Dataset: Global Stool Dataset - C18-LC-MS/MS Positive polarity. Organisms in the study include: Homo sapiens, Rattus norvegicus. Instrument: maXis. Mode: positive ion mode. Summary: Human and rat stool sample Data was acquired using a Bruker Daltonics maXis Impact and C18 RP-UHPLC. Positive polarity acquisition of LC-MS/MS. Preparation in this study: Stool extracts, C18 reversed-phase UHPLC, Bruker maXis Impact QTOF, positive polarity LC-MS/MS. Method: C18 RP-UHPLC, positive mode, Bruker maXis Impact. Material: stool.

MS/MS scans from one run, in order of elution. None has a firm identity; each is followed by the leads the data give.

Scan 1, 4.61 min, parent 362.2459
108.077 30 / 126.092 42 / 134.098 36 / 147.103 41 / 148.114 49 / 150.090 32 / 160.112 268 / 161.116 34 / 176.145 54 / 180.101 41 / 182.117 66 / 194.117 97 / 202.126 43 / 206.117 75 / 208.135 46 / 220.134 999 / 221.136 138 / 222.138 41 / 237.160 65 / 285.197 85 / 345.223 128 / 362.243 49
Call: Candidate ion formulas, none certain: C20H32N3O3+ (77% of fragment height). Top candidate: [M+H]+ of C20H31N3O3. If C20H32N3O3+: main product ions: 285.197 C18H25N2O+, 237.160 C13H21N2O2+, 220.134 C13H18NO2+, 208.135 C12H18NO2+, 206.117 C12H16NO2+, 194.117 C11H16NO2+, 182.117 C10H16NO2+, 180.101 C10H14NO2+, 176.145 C12H18N+, 160.112 C11H14N+, 126.092 C7H12NO+.

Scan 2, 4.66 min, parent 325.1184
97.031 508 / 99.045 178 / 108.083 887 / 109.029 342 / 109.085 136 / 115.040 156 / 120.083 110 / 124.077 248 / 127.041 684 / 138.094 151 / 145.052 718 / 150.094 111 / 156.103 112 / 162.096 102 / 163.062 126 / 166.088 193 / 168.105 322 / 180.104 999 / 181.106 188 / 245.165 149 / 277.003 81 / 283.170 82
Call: Precursor loses C6H10O5 to 163.062, C6H12O6 to 145.052. Low-mass fragments fit 108.083 C7H10N+.

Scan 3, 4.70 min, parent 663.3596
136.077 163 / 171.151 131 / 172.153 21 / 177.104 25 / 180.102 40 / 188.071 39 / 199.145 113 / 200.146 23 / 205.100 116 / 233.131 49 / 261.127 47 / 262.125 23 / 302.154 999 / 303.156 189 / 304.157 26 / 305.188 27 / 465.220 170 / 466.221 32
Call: Likely Tynorphin, CC(C)C(N)C(=O)NC(C(=O)NC(Cc1ccc(O)cc1)C(=O)N1CCCC1C(=O)NC(Cc1c[nH]c2ccccc12)C(=O)O)C(C)C or a close isomer (C35H46N6O7, [M+H]+). Likely class: Polypeptides.
Assigned peaks: 136.077: C8H10NO+; 171.151: C9H19N2O+; 180.102: C10H14NO2+; 199.145: C10H19N2O2+; 205.100: C16H13+; 261.127: C19H17O+; 302.154: C21H20NO+
Chance of each structure for C35H46N6O7 [M+H]+: Tynorphin, CC(C)C(N)C(=O)NC(C(=O)NC(Cc1ccc(O)cc1)C(=O)N1CCCC1C(=O)NC(Cc1c[nH]c2ccccc12)C(=O)O)C(C)C 75%; not listed 25%

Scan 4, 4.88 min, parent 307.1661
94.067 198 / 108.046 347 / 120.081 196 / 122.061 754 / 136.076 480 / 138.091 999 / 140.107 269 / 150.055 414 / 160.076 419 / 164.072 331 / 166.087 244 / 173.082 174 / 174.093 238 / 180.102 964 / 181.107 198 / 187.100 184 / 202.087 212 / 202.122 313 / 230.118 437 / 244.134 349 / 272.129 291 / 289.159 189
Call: Ion formula probably C16H23N2O4+.
Assigned peaks: 94.067: C6H8N+; 108.046: C6H6NO+ (C10H17NO3 lost); 120.081: C8H10N+ (C8H13NO4 lost); 122.061: C7H8NO+ (C9H15NO3 lost); 136.076: C8H10NO+ (C8H13NO3 lost); 138.091: C8H12NO+ (C8H11NO3 lost); 140.107: C8H14NO+ (C8H9NO3 lost); 150.055: C8H8NO2+ (C8H15NO2 lost); 160.076: C10H10NO+ (C6H13NO3 lost); 164.072: C9H10NO2+ (C7H13NO2 lost); 166.087: C9H12NO2+ (C7H11NO2 lost); 173.082: C8H13O4+ (C8H10N2 lost); 174.093: C11H12NO+ (C5H11NO3 lost); 180.102: C10H14NO2+ (C6H9NO2 lost); 202.087: C12H12NO2+ (C4H11NO2 lost); 202.122: C13H16NO+ (C3H7NO3 lost); 230.118: C14H16NO2+ (C2H7NO2 lost); 244.134: C15H18NO2+ (CH5NO2 lost); 272.129: C16H18NO3+ (H2O + NH3 lost)

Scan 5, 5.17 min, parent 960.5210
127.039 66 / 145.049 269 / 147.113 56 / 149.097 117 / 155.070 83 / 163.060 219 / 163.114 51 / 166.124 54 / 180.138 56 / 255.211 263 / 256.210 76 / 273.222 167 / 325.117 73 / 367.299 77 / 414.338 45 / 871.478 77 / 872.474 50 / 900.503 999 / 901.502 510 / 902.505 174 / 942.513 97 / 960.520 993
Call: Ion formula probably C47H78NO19+.
Assigned peaks: 127.039: C6H7O3+; 145.049: C6H9O4+; 149.097: C10H13O+; 155.070: C8H11O3+; 163.060: C6H11O5+; 166.124: C10H16NO+; 180.138: C11H18NO+; 255.211: C19H27+; 273.222: C19H29O+; 367.299: C26H39O+; 414.338: C27H44NO2+; 900.503: C45H74NO17+ (C2H4O2 lost); 942.513: C47H76NO18+ (H2O lost); 960.520: C47H78NO19+ (precursor)

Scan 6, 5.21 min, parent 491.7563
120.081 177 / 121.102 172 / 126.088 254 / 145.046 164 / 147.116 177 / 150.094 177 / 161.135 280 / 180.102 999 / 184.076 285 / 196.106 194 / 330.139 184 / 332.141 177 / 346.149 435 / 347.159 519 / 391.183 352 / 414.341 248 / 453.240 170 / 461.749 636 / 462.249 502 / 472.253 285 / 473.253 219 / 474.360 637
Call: Low-mass fragments fit 121.102 C9H13+, 120.081 C8H10N+. Possible markers: 120.081 (phenylalanine immonium).

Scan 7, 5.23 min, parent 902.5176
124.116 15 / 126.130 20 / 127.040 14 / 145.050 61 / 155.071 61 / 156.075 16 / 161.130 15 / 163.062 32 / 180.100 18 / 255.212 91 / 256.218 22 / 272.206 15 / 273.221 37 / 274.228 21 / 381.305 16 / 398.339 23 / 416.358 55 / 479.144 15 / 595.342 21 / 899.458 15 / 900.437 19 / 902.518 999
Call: Ion formula probably C45H76NO17+.
Assigned peaks: 127.040: C6H7O3+; 145.050: C6H9O4+; 155.071: C8H11O3+; 255.212: C19H27+; 273.221: C19H29O+; 595.342: C32H51O10+; 902.518: C45H76NO17+ (precursor)
Chance of each structure for C45H75NO17 [M+H]+: CC1CCC2(NC1)OC1CC3C4CCC5CC(OC6OC(CO)C(OC7OC(CO)C(O)C(O)C7OC7OC(CO)C(O)C(O)C7O)C(O)C6O)CCC5(C)C4CCC3(C)C1C2C 39%; CC1CCC2(NC1)OC1CC3C4CCC5(C)CCC(OC6OC(CO)C(OC7OC(CO)C(O)C(O)C7OC7OC(CO)C(O)C(O)C7O)C(O)C6O)CC5C4CCC3(C)C1C2C 4%; CC1CC(O)C2C(C)C3C(CC4C5CCC6CC(OC7OC(CO)C(OC8OC(CO)C(O)C(O)C8OC8OC(CO)C(O)C(O)C8O)C(O)C7O)CCC6(C)C5CCC43C)N2C1 3%; not listed 54%

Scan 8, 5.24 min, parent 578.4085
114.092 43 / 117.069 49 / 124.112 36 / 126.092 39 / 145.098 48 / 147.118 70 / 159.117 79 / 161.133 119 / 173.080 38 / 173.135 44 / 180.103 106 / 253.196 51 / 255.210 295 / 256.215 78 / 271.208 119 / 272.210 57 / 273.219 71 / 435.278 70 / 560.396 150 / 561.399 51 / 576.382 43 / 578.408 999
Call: [M+H]+ of C33H55NO7; a weak lead is CC1CCC2(NC1)OC1CC3C4CCC5CC(OC6OC(CO)C(O)C(O)C6O)CCC5(C)C4CCC3(C)C1C2C or something close to it. Likely class: Steroids and steroid derivatives.
Assigned peaks: 114.092: C6H12NO+; 117.069: C9H9+; 124.112: C8H14N+; 126.092: C7H12NO+; 147.118: C11H15+; 159.117: C12H15+; 161.133: C12H17+; 173.080: C8H13O4+; 180.103: C10H14NO2+; 253.196: C19H25+; 255.210: C19H27+; 271.208: C19H27O+; 273.219: C19H29O+; 435.278: C25H39O6+ (C8H17NO lost); 560.396: C33H54NO6+ (H2O lost); 578.408: C33H56NO7+ (precursor)
Chance of each structure for C33H55NO7 [M+H]+: CC1CCC2(NC1)OC1CC3C4CCC5CC(OC6OC(CO)C(O)C(O)C6O)CCC5(C)C4CCC3(C)C1C2C 67%; not listed 33%

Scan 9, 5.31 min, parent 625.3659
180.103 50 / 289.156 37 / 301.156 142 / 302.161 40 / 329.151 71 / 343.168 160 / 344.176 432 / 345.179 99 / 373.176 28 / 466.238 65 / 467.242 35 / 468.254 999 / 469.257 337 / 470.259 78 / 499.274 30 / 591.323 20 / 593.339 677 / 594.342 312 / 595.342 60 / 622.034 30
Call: Ion C34H49N4O7+, likely [M+H]+ of C34H48N4O7; structure open. This scan alone may not settle the call.
Assigned peaks: 180.103: C10H14NO2+; 344.176: C22H22N3O+; 593.339: C33H45N4O6+ (CH4O lost)

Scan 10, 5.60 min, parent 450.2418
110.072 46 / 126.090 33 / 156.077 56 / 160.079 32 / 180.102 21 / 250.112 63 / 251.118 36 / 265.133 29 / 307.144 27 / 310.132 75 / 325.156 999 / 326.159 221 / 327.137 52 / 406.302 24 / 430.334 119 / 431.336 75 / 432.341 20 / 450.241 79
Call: Candidate ion formulas, none certain: C26H32N3O4+ (78% of fragment height).

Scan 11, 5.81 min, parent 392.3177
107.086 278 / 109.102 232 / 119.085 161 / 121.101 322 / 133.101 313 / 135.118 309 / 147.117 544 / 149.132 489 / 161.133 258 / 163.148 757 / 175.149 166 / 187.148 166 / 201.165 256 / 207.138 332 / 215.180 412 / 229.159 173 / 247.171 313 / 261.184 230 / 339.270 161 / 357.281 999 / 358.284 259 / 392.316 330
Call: Ion formula probably C24H42NO3+. This scan alone may not settle the call.
Assigned peaks: 107.086: C8H11+; 109.102: C8H13+; 119.085: C9H11+; 121.101: C9H13+; 133.101: C10H13+; 135.118: C10H15+; 147.117: C11H15+; 149.132: C11H17+; 161.133: C12H17+; 163.148: C12H19+; 175.149: C13H19+; 187.148: C14H19+; 201.165: C15H21+ (C9H21NO3 lost); 207.138: C13H19O2+ (C11H23NO lost); 215.180: C16H23+ (C8H19NO3 lost); 247.171: C16H23O2+ (C8H19NO lost); 261.184: C17H25O2+ (C7H17NO lost); 339.270: C24H35O+ (2 H2O + NH3 lost); 357.281: C24H37O2+ (H2O + NH3 lost); 392.316: C24H42NO3+ (precursor)

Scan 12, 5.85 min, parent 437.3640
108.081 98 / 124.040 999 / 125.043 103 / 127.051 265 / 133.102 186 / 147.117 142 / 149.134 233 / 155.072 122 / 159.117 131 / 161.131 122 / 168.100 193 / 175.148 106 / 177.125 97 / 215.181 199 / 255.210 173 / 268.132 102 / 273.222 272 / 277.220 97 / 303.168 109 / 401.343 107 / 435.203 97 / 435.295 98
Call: Precursor loses 2 H2O to 401.343. Low-mass fragments fit 159.117 C12H15+, 149.134 C11H17+, 133.102 C10H13+, 108.081 C7H10N+.

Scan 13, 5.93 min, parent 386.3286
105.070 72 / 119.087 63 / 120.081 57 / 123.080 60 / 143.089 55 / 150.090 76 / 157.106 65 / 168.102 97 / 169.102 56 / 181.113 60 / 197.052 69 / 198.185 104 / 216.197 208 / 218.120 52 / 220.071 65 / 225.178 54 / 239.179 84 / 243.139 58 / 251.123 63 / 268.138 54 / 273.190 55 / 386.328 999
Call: Ion formula probably C22H44NO4+. This scan alone may not settle the call.

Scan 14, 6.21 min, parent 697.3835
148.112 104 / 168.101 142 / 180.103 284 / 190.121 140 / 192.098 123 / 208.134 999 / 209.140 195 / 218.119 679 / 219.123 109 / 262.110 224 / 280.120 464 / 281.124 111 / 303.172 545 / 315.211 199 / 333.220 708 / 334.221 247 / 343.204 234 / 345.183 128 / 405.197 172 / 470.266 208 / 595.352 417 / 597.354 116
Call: No annotation.

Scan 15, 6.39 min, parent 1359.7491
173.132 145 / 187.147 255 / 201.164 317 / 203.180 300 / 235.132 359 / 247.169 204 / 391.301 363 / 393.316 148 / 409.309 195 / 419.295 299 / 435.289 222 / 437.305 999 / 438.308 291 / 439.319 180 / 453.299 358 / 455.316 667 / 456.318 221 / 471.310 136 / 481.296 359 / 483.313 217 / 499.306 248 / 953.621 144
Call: Likely Coreanoside F1, CC1CCC2(C(=O)OC3OC(CO)C(O)C(O)C3O)CCC3(C)C(=CCC4C5(C)CC(O)C(O)C(C)(C(=O)OC6C(O)CC7(C)C(CCC8(C)C7CC=C7C9C(C(=O)OC%10OC(CO)C(O)C(O)C%10O)(CCC(C)C9(C)O)CCC78C)C6(CO)C(=O)O)C5CCC43C)C2C1(C)O or a close isomer (C72H110O24, [M+H]+).
Assigned peaks: 173.132: C13H17+; 187.147: C14H19+; 201.164: C15H21+; 203.180: C15H23+; 235.132: C14H19O3+; 247.169: C16H23O2+; 391.301: C28H39O+; 393.316: C28H41O+; 409.309: C28H41O2+; 419.295: C29H39O2+; 435.289: C29H39O3+; 437.305: C29H41O3+; 439.319: C29H43O3+; 453.299: C29H41O4+; 455.316: C29H43O4+; 471.310: C29H43O5+; 499.306: C30H43O6+
Chance of each structure for C72H110O24 [M+H]+: Coreanoside F1, CC1CCC2(C(=O)OC3OC(CO)C(O)C(O)C3O)CCC3(C)C(=CCC4C5(C)CC(O)C(O)C(C)(C(=O)OC6C(O)CC7(C)C(CCC8(C)C7CC=C7C9C(C(=O)OC%10OC(CO)C(O)C(O)C%10O)(CCC(C)C9(C)O)CCC78C)C6(CO)C(=O)O)C5CCC43C)C2C1(C)O 31%; CC1(C)CCC2(C(=O)OC3OC(CO)C(O)C(O)C3O)CCC3(C)C(=CCC4C5(C)CC(O)C(O)C(C)(C(=O)OC6C(O)CC7(C)C(CCC8(C)C7CC=C7C9C(O)C(C)(C)CCC9(C(=O)OC9OC(CO)C(O)C(O)C9O)CCC78C)C6(CO)C(=O)O)C5CCC43C)C2C1O 7%; not listed 62%

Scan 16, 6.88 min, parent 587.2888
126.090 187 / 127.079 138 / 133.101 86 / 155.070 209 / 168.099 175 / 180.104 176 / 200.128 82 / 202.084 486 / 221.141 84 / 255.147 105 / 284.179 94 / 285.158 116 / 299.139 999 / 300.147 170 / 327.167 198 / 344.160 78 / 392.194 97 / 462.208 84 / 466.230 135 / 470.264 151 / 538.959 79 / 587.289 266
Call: Ion C33H39N4O6+, likely [M+H]+ of C33H38N4O6; structure open. This scan alone may not settle the call.
Assigned peaks: 133.101: C10H13+; 155.070: C8H11O3+; 168.099: C4H14N3O4+; 200.128: C10H18NO3+; 299.139: C17H19N2O3+; 327.167: C14H23N4O5+; 344.160: C18H22N3O4+; 466.230: C26H32N3O5+ (C7H7NO lost); 587.289: C33H39N4O6+ (precursor)
Chance of each structure for C33H38N4O6 [M+H]+: CC=C1C(=Cc2[nH]c(C=c3[nH]c(=CC4=NC(=O)C(CC)=C4C)c(C)c3CCC(=O)O)c(CCC(=O)O)c2C)N=C(O)C1C 15%; C=CC1=C(C)C(Cc2[nH]c(C=c3[nH]c(=CC4=NC(=O)C(C)C4=CC)c(C)c3CCC(=O)O)c(CCC(=O)O)c2C)NC1=O 4%; C=Cc1c(CC2=NC(=O)C(CCC(=O)O)=C2C)[nH]c(Cc2[nH]c(CC3=NC(=O)C(CCC(=O)O)=C3C)c(C)c2CC)c1C 3%; not listed 78%

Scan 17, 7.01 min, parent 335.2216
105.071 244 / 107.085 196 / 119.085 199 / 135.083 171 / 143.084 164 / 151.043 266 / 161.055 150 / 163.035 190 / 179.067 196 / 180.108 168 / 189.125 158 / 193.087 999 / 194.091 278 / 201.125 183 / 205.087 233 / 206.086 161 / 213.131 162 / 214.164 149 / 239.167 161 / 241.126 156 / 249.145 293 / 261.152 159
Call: Ion formula probably C20H31O4+. Much of the strong signal is not assigned to this ion.

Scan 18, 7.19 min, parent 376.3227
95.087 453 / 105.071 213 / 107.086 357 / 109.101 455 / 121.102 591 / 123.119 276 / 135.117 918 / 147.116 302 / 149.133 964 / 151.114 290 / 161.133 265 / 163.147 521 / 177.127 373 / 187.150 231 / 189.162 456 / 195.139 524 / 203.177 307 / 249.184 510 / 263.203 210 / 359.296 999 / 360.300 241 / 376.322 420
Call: The ion is C24H42NO2+. Likely class: Steroids and steroid derivatives. This scan alone may not settle the call.
Assigned peaks: 95.087: C7H11+; 105.071: C8H9+; 107.086: C8H11+; 109.101: C8H13+; 121.102: C9H13+; 135.117: C10H15+; 147.116: C11H15+; 149.133: C11H17+; 161.133: C12H17+; 163.147: C12H19+; 177.127: C12H17O+ (C12H25NO lost); 187.150: C14H19+ (C10H23NO2 lost); 189.162: C14H21+ (C10H21NO2 lost); 195.139: C12H19O2+ (C12H23N lost); 203.177: C15H23+ (C9H19NO2 lost); 249.184: C16H25O2+ (C8H17N lost); 263.203: C17H27O2+ (C7H15N lost); 359.296: C24H39O2+ (NH3 lost); 376.322: C24H42NO2+ (precursor)

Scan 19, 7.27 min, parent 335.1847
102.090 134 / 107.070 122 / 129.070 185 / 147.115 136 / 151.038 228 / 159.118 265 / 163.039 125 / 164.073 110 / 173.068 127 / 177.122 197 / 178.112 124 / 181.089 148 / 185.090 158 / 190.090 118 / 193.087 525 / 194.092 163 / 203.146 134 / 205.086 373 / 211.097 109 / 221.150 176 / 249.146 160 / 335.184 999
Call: Low-mass fragments fit 129.070 C10H9+, 107.070 C4H11O3+.

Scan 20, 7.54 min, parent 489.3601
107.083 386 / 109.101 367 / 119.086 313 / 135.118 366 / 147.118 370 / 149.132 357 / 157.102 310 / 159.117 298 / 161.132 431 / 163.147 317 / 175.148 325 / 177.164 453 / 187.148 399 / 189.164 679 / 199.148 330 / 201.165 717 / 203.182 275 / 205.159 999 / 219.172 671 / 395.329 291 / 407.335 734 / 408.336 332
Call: Likely euscaphic acid, CC1CCC2(C(=O)O)CCC3(C)C(=CCC4C5(C)CC(O)C(O)C(C)(C)C5CCC43C)C2C1(C)O or a close isomer (C30H48O5, [M+H]+). Likely class: Prenol lipids.
Assigned peaks: 109.101: C8H13+; 119.086: C9H11+; 135.118: C10H15+; 147.118: C11H15+; 149.132: C11H17+; 157.102: C12H13+; 159.117: C12H15+; 161.132: C12H17+; 163.147: C12H19+; 175.148: C13H19+; 177.164: C13H21+; 187.148: C14H19+; 189.164: C14H21+; 199.148: C15H19+; 201.165: C15H21+; 203.182: C15H23+; 205.159: C14H21O+; 219.172: C15H23O+; 395.329: C28H43O+ (C2H6O4 lost); 407.335: C29H43O+ (CH6O4 lost)
Chance of each structure for C30H48O5 [M+H]+: euscaphic acid, CC1CCC2(C(=O)O)CCC3(C)C(=CCC4C5(C)CC(O)C(O)C(C)(C)C5CCC43C)C2C1(C)O 34%; arjunic acid, CC1(C)CCC2(C(=O)O)CCC3(C)C(=CCC4C5(C)CC(O)C(O)C(C)(C)C5CCC43C)C2C1O 7%; CC(C(=O)O)C1(O)CCC2C3=CCC4C5(C)CC(O)C(O)C(C)(C)C5CCC4(C)C3(C)CCC21C 4%; CC1(C)CCC2(C(=O)O)CCC3(C)C(=CCC4C5(C)CC(O)C(O)C(C)(C)C5CCC43C)C2(O)C1 4%; not listed 51%

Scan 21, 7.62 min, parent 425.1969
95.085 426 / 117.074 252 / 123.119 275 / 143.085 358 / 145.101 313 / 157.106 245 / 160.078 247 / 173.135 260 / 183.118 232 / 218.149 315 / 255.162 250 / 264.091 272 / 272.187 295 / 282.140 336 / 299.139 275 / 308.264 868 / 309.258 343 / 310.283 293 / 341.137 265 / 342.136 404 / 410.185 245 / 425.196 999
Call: No annotation.

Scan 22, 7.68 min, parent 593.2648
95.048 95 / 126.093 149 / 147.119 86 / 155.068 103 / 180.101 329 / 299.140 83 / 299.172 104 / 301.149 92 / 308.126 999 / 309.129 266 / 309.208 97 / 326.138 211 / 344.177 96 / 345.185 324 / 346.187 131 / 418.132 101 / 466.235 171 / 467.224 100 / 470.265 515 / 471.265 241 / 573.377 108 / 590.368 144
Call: Ion formula probably C34H38N2NaO6+. This scan alone may not settle the call.
Assigned peaks: 309.208: C18H29O4+; 418.132: C24H20NO6+ (C10H18NNa lost)
